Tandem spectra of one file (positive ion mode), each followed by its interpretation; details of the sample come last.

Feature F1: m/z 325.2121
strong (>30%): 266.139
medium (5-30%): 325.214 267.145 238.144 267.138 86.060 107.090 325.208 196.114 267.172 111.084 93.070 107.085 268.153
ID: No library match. Formula candidates: C17H29N2O4+, score 0.32. Mass differences fit C3H9N to 266.139. By mass alone: 93.070 C7H9+, 86.060 C4H8NO+. Observed at 16.7 min. Collision energy 15.

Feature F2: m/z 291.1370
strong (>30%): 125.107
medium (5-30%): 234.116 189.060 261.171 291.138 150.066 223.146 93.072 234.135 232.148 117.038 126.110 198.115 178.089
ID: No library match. Formula candidates: C12H23N2O4S+, score 0.16. By mass alone: 125.107 C7H13N2+. Observed at 16.6 min. Collision energy 15.

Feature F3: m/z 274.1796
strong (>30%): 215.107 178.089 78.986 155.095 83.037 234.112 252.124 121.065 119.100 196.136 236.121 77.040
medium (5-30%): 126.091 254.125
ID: Tentative composition C17H24NO2+. Much of the strong signal is not assigned to this ion. Observed at 16.6 min. Collision energy 15.

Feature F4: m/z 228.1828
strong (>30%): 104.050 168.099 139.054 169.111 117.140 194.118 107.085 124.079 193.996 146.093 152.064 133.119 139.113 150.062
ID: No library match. No confident formula. Mass differences fit C3H9N to 169.111. By mass alone: 117.140 C6H17N2+. Observed at 16.7 min. Collision energy 15.

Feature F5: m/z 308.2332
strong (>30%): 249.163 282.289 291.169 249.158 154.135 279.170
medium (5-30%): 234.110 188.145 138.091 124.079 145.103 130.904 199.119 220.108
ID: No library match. No confident formula. Mass differences fit C3H9N to 249.158. The spectrum may be mixed. Observed at 16.7 min. Collision energy 15.

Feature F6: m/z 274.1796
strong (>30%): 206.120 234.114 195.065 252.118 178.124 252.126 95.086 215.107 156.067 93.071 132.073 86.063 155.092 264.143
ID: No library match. No confident formula. Mass differences fit C3H9N to 215.107. By mass alone: 93.071 C7H9+. Observed at 16.6 min. Collision energy 15.

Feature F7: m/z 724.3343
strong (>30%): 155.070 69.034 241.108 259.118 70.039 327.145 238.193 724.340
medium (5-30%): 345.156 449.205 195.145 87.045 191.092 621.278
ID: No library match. No confident formula. By mass alone: 87.045 C4H7O2+. Observed at 16.6 min. Collision energy 15.

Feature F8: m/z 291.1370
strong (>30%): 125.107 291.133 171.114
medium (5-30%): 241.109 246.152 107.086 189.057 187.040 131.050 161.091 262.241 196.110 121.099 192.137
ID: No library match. No confident formula. By mass alone: 107.086 C8H11+. Observed at 16.8 min. Collision energy 15.

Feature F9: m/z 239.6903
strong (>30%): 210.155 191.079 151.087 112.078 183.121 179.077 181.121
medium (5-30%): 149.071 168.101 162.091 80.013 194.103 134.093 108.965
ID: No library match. No confident formula. Observed at 16.8 min. Collision energy 15.

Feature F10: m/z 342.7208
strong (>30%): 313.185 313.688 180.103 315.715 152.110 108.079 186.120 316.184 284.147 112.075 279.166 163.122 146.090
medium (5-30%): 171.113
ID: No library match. No confident formula. The spectrum may be mixed. Observed at 16.8 min. Collision energy 15.

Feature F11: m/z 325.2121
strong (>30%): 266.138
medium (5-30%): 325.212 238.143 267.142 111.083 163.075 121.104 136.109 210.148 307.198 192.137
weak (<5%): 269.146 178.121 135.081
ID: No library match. Formula candidates: C17H29N2O4+, score 0.78. The first would be C17H28N2O4 as [M+H]+. Under C17H29N2O4+: fragment formulas: 307.198 C17H27N2O3+, 266.138 C14H20NO4+, 238.143 C13H20NO3+, 210.148 C12H20NO2+, 192.137 C12H18NO+, 178.121 C11H16NO+, 163.075 C10H11O2+, 135.081 C9H11O+. Mass differences fit C3H9N to 266.138. Observed at 16.7 min. Collision energy 15.

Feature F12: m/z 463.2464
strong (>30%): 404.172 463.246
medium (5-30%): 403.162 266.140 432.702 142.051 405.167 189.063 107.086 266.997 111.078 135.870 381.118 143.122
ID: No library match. No confident formula. Mass differences fit C3H9N to 404.172. By mass alone: 107.086 C8H11+. Observed at 16.7 min. Collision energy 15.

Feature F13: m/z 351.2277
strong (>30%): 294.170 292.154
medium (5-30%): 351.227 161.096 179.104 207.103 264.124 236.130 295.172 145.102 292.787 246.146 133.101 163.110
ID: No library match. Formula candidates: C19H31N2O4+, score 0.39. Mass differences fit C3H9N to 292.154. Observed at 16.6 min. Collision energy 15.

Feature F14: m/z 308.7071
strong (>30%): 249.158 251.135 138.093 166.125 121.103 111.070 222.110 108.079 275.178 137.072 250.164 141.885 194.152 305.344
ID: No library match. No confident formula. The spectrum may be mixed. Observed at 16.6 min. Collision energy 15.

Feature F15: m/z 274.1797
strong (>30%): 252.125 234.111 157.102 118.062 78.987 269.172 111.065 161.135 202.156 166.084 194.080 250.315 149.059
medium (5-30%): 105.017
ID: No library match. No confident formula. Observed at 16.8 min. Collision energy 15.

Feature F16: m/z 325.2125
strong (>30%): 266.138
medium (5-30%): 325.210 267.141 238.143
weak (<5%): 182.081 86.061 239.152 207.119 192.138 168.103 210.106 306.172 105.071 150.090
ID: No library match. Formula candidates: C17H29N2O4+, score 0.33. Mass differences fit C3H9N to 266.138. Observed at 16.5 min. Collision energy 15.

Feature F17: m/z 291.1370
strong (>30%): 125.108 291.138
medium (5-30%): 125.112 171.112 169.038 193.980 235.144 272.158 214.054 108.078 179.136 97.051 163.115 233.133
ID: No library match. Formula candidates: C12H23N2O4S+, score 0.16. By mass alone: 125.108 C7H13N2+. Observed at 16.8 min. Collision energy 15.

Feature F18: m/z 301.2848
strong (>30%): 240.232 [C15H30NO+ loss of C2H7NO]
medium (5-30%): 241.234 123.117 [C9H15+] 189.093 189.119 144.122
weak (<5%): 173.088 203.123 246.126 224.914 168.101 215.074 234.110 220.233
ID: Tentative composition C17H37N2O2+. The spectrum may be mixed. Observed at 16.6 min. Collision energy 15.
Candidates, with the chance of each: lauramidopropyl dimethylamine oxide, CCCCCCCCCCCC(=O)NCCC[N+](C)(C)[O-] as [M+H]+ 0.38; N-[3-(2-hydroxyethylamino)propyl]dodecanamide, CCCCCCCCCCCC(=O)NCCCNCCO as [M+H]+ 0.07; 3-(dodecanoylamino)propyl-hydroxy-dimethylazanium, CCCCCCCCCCCC(=O)NCCC[N+](C)(C)O as [M]+ 0.06; N-[3-(2-aminoethoxy)propyl]dodecanamide, CCCCCCCCCCCC(=O)NCCCOCCN as [M+H]+ 0.04; none of these 0.45

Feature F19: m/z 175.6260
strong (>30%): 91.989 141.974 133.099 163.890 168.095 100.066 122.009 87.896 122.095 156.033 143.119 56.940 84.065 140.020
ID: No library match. No confident formula. Observed at 16.6 min. Collision energy 15.

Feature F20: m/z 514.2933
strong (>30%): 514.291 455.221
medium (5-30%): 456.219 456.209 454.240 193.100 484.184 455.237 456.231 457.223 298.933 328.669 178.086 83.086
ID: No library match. No confident formula. Mass differences fit C3H9N to 455.221. By mass alone: 83.086 C6H11+. Observed at 16.8 min. Collision energy 15.

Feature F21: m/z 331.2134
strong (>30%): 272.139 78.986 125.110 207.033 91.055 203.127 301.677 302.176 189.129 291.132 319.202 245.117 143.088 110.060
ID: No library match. No confident formula. Mass differences fit C3H9N to 272.139. Observed at 16.6 min. Collision energy 15.

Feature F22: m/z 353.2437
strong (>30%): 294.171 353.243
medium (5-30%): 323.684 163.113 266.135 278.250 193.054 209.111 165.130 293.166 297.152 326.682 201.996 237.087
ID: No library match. Formula candidates: C19H33N2O4+, score 0.11. Mass differences fit C3H9N to 294.171. Observed at 16.8 min. Collision energy 15.

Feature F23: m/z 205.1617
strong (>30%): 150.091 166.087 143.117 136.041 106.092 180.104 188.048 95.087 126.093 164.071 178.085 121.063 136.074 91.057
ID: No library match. No confident formula. By mass alone: 95.087 C7H11+. Observed at 16.8 min. Collision energy 15.

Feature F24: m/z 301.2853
strong (>30%): 240.232 [C15H30NO+ loss of C2H7NO]
medium (5-30%): 168.078 272.165 197.772 266.138 176.107 237.175 188.143 230.151 181.073 283.265 254.975 137.096 [C9H13O+] 150.118
ID: Tentative composition C17H37N2O2+. Observed at 16.7 min. Collision energy 15.
Candidates for C17H36N2O2 [M+H]+, with the chance of each: lauramidopropyl dimethylamine oxide, CCCCCCCCCCCC(=O)NCCC[N+](C)(C)[O-] 0.45; none of these 0.55

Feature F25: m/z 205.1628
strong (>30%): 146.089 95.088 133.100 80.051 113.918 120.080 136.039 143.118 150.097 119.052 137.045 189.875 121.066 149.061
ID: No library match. No confident formula. Mass differences fit C3H9N to 146.089. Observed at 16.6 min. Collision energy 15.

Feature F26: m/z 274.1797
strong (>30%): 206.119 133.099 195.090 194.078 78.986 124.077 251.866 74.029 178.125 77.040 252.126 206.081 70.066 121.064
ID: Tentative composition C17H24NO2+. Much of the strong signal is not assigned to this ion. Observed at 16.8 min. Collision energy 15.

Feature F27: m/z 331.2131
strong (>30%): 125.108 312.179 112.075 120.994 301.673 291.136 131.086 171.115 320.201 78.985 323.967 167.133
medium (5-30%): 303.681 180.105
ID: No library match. No confident formula. By mass alone: 125.108 C7H13N2+. Observed at 16.7 min. Collision energy 15.

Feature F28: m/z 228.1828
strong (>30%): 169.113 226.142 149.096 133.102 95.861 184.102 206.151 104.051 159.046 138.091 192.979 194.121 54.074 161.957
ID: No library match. No confident formula. Observed at 16.7 min. Collision energy 15.

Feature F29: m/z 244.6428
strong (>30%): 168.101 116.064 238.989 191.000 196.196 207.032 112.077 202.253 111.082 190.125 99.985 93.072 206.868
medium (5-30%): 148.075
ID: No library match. No confident formula. Observed at 16.6 min. Collision energy 15.

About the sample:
Acquired on: Waters SYNAPT G2-S
